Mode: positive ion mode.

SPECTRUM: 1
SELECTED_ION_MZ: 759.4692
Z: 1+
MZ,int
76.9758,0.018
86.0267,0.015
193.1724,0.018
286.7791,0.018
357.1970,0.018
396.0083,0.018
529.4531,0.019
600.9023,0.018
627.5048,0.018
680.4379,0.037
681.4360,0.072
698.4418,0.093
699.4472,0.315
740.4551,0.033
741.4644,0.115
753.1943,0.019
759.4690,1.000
Best ion formula, uncertain: C42H65N2O10+. What was isolated is the M+2 isotope of that ion. Eluted at 8.2 min.

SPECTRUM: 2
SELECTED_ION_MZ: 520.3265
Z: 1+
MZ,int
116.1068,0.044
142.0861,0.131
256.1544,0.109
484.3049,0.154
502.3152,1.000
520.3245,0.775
Best ion formula, uncertain: C29H46NO7+. Confidence 0.85. Eluted at 8.3 min.
Peak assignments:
- 520.3245: C29H46NO7+ precursor
- 502.3152: C29H44NO6+ (loss of H2O)
- 484.3049: C29H42NO5+ (loss of 2 H2O)
- 142.0861: C7H12NO2+
- 116.1068: C6H14NO+

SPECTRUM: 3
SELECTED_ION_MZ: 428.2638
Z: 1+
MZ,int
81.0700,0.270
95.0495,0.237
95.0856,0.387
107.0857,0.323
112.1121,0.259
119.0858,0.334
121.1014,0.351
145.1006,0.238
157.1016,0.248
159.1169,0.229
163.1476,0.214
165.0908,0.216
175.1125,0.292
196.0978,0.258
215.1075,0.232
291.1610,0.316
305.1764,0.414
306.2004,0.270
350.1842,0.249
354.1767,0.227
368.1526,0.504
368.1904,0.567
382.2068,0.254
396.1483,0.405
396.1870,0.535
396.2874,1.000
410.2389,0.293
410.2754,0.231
Best ion formula, uncertain: C22H38NO7+. Eluted at 8.3 min.

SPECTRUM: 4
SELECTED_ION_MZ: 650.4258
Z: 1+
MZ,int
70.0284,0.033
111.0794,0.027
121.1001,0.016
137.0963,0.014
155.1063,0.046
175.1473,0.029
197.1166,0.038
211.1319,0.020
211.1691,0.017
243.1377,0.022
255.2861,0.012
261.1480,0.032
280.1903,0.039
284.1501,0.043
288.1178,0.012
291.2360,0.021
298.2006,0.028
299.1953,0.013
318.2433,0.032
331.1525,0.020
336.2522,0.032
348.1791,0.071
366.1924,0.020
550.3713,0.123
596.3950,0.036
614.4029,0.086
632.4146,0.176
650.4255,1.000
Mass differences fit H2O to 632.4146, 2 H2O to 614.4029. Small ions: 155.1063 C9H15O2+, 70.0284 C3H4NO+. Eluted at 8.1 min.

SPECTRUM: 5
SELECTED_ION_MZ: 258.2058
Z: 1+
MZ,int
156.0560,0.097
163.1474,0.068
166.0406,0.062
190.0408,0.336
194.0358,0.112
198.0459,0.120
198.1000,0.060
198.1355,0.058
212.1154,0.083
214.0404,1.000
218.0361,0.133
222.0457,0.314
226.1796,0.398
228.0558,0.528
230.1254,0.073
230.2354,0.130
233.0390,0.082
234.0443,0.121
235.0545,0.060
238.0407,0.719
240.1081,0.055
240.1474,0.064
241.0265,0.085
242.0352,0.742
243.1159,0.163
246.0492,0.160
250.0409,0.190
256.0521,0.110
Composition C14H28NO3+; not identified further. This scan alone may not settle the call. Eluted at 8.1 min.

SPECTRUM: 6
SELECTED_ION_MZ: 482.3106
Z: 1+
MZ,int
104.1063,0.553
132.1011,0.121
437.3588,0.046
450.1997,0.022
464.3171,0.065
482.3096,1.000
Small ions: 132.1011 C6H14NO2+, 104.1063 C5H14NO+. Commonly read as 104.1063 (choline), though other structures fit. Ranked ion formulas (unconfirmed): C26H44NO7+ (45% of fragment height). Eluted at 8.1 min.

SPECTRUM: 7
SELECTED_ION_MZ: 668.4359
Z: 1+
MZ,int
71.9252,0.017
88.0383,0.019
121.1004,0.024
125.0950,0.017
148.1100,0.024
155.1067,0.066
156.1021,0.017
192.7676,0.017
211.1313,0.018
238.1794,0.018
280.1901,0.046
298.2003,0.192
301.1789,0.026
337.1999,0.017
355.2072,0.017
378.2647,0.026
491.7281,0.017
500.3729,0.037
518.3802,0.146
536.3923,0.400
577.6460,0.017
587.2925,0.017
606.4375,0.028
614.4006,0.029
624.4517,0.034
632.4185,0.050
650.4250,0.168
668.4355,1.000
Best ion formula, uncertain: C36H62NO10+. This scan alone may not settle the call. Confidence 0.90. Eluted at 8.0 min.
Peak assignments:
- 668.4355: C36H62NO10+ precursor
- 650.4250: C36H60NO9+ (loss of H2O)
- 536.3923: C31H54NO6+ (loss of C5H8O4)
- 500.3729: C31H50NO4+ (loss of C5H12O6)
- 337.1999: C19H29O5+
- 301.1789: C19H25O3+
- 298.2003: C16H28NO4+
- 280.1901: C16H26NO3+
- 238.1794: C14H24NO2+
- 211.1313: C12H19O3+
- 156.1021: C8H14NO2+
- 155.1067: C9H15O2+
- 125.0950: C8H13O+
- 121.1004: C9H13+
- 88.0383: C3H6NO2+

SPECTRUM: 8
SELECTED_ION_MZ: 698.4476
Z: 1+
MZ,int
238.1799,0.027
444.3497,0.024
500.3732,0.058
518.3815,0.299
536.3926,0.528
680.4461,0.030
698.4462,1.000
Best ion formula, uncertain: C37H64NO11+. This scan alone may not settle the call. Confidence 0.82. Eluted at 8.3 min.
Peak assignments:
- 698.4462: C37H64NO11+ precursor
- 536.3926: C31H54NO6+ (loss of C6H10O5)
- 518.3815: C31H52NO5+ (loss of C6H12O6)
- 238.1799: C14H24NO2+

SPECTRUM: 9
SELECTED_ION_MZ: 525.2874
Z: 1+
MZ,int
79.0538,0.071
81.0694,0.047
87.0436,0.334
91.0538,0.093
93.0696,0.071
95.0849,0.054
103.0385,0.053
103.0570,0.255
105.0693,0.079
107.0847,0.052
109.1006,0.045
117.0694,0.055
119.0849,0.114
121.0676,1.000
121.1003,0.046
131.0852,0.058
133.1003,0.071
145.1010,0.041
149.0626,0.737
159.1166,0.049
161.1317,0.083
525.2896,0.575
Ranked ion formulas (unconfirmed): C28H45O7S+ (100% of fragment height). If right, neutral C28H44O7S, [M+H]+. Under C28H45O7S+: fragments: 161.1317 C12H17+, 159.1166 C12H15+, 149.0626 C6H13O2S+, 145.1010 C11H13+, 133.1003 C10H13+, 131.0852 C10H11+, 121.1003 C9H13+, 121.0676 C5H13OS+, 119.0849 C9H11+, 117.0694 C9H9+, 109.1006 C8H13+, 107.0847 C8H11+, 105.0693 C8H9+, 103.0570 C5H11S+, 103.0385 C4H7O3+, 95.0849 C7H11+, 93.0696 C7H9+, 91.0538 C7H7+, 87.0436 C4H7O2+, 81.0694 C6H9+, 79.0538 C6H7+. Eluted at 8.3 min.

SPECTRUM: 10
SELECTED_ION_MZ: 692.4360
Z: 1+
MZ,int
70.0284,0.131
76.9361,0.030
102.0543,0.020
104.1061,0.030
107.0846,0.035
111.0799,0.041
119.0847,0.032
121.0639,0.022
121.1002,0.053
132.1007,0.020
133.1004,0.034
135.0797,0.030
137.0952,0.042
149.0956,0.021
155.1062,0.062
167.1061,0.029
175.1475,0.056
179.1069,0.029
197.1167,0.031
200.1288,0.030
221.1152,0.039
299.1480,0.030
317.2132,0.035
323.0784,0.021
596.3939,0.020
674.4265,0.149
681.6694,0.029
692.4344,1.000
Best ion formula, uncertain: C38H62NO10+. Confidence 0.57. Eluted at 8.1 min.
Peak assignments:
- 692.4344: C38H62NO10+ precursor
- 596.3939: C36H54NO6+ (loss of C2H8O4)
- 323.0784: C18H13NO5+•
- 317.2132: C23H27N+•
- 299.1480: C15H23O6+
- 197.1167: C11H17O3+
- 179.1069: C11H15O2+
- 175.1475: C13H19+
- 167.1061: C10H15O2+
- 155.1062: C9H15O2+
- 149.0956: C10H13O+
- 137.0952: C9H13O+
- 135.0797: C9H11O+
- 133.1004: C10H13+
- 132.1007: C6H14NO2+
- 121.1002: C9H13+
- 121.0639: C8H9O+
- 119.0847: C9H11+
- 111.0799: C7H11O+
- 107.0846: C8H11+
- 104.1061: C5H14NO+
- 102.0543: C4H8NO2+
- 70.0284: C3H4NO+

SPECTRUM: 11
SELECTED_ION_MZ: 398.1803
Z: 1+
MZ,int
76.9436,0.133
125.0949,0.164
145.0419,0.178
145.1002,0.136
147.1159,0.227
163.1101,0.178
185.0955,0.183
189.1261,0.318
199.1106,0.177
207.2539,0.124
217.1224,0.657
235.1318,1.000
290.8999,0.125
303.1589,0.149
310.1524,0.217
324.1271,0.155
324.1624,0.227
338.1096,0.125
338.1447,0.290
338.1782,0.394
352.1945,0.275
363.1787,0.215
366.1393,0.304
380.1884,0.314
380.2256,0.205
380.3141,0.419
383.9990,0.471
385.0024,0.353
Small ions: 147.1159 C11H15+, 145.1002 C11H13+. Eluted at 8.4 min.

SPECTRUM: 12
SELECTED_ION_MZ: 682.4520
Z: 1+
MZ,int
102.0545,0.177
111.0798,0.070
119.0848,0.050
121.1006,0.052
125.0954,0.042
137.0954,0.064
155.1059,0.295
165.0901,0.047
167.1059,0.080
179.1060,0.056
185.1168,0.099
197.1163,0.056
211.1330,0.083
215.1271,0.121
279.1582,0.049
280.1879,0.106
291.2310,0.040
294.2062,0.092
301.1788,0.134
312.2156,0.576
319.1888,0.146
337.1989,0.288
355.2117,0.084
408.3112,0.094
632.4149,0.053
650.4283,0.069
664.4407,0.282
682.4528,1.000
Mass differences fit H2O to 664.4407. Small ions: 167.1059 C10H15O2+, 155.1059 C9H15O2+, 137.0954 C9H13O+, 125.0954 C8H13O+, 121.1006 C9H13+, 119.0848 C9H11+, 111.0798 C7H11O+, 102.0545 C4H8NO2+. Eluted at 8.2 min.

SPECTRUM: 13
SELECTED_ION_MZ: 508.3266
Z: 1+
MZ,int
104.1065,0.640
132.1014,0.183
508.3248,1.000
Tentatively CCC=CCC=CCC=CCC=CCC=CCC(=O)OCC(O)COC(OCC[N+](C)(C)C)C(=O)[O-] or a related isomer (C28H45NO7, [M+H]+). This scan alone may not settle the call. Confidence 0.66. Eluted at 8.4 min.
Ranked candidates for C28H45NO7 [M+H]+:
- CCC=CCC=CCC=CCC=CCC=CCC(=O)OCC(O)COC(OCC[N+](C)(C)C)C(=O)[O-] (66%)
- not listed (34%)
Peak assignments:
- 508.3248: C28H46NO7+ precursor
- 132.1014: C6H14NO2+
- 104.1065: C5H14NO+

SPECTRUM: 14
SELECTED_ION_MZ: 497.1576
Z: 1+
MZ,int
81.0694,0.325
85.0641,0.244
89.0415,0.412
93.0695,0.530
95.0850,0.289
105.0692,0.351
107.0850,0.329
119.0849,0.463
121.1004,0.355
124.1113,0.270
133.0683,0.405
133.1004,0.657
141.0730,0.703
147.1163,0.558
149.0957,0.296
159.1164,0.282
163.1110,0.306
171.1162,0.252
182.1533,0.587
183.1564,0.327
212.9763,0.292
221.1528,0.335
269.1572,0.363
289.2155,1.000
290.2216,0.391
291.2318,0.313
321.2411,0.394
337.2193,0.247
Small ions: 171.1162 C13H15+, 163.1110 C11H15O+, 159.1164 C12H15+, 149.0957 C10H13O+, 147.1163 C11H15+, 133.1004 C10H13+, 124.1113 C8H14N+, 121.1004 C9H13+, 119.0849 C9H11+, 107.0850 C8H11+, 105.0692 C8H9+, 95.0850 C7H11+, 93.0695 C7H9+, 85.0641 C5H9O+, 81.0694 C6H9+. Eluted at 8.2 min.

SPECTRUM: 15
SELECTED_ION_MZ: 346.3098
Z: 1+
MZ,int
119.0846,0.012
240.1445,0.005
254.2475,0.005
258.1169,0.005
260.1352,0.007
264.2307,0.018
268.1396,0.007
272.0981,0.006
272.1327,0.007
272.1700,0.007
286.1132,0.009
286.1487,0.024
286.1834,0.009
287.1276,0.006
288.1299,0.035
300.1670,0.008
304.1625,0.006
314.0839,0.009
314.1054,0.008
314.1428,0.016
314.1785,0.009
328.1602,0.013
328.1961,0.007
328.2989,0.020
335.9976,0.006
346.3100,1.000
Best ion formula, uncertain: C23H40NO+. This scan alone may not settle the call. Eluted at 8.3 min.

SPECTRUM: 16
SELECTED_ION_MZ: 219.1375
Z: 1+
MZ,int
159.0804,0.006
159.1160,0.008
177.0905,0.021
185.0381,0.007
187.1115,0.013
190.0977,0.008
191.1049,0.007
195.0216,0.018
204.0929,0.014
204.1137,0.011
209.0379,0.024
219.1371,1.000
Composition C14H19O2+; not identified further. Eluted at 8.5 min.

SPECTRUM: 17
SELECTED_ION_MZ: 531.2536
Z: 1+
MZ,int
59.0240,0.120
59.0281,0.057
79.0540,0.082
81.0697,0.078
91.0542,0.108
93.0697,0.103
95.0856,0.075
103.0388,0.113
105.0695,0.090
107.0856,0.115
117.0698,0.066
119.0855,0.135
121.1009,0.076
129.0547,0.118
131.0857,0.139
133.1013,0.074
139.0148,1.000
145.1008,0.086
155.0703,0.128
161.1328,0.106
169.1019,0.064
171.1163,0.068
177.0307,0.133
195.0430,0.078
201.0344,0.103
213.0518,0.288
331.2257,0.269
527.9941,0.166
Small ions: 171.1163 C13H15+, 145.1008 C11H13+, 121.1009 C9H13+, 119.0855 C9H11+, 117.0698 C9H9+, 105.0695 C8H9+, 103.0388 C4H7O3+, 93.0697 C7H9+, 91.0542 C7H7+, 81.0697 C6H9+, 79.0540 C6H7+. Eluted at 8.4 min.

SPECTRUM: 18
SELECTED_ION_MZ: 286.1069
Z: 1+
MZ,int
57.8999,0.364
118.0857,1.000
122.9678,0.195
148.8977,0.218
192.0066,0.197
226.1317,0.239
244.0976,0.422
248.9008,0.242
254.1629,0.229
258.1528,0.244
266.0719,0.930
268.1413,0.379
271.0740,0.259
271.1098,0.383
Composition C16H16NO4+; not identified further. This scan alone may not settle the call. Eluted at 8.5 min.

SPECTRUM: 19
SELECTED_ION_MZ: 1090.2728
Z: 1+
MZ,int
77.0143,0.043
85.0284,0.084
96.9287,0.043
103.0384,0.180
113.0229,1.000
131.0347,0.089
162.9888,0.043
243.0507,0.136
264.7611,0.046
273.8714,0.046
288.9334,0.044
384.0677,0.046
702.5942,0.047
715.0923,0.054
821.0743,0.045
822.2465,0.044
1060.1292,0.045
Small ions: 113.0229 C5H5O3+, 103.0384 C4H7O3+, 85.0284 C4H5O2+. Eluted at 8.3 min.

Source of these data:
Source given for the study: environmental samples
Acquired on: LTQ Orbitrap Elite
Sample: setting: coastal pier, diel sampling; method: positive mode DDA LC-MS/MS, LTQ Orbitrap Elite; material: seawater dissolved organic matter; extract: PPL solid-phase extraction
Data set: Scripps Diel Pier Study 2022 DOM Positive Mode
Tags: DOM, Non-targeted LC-MS/MS, marine, diel
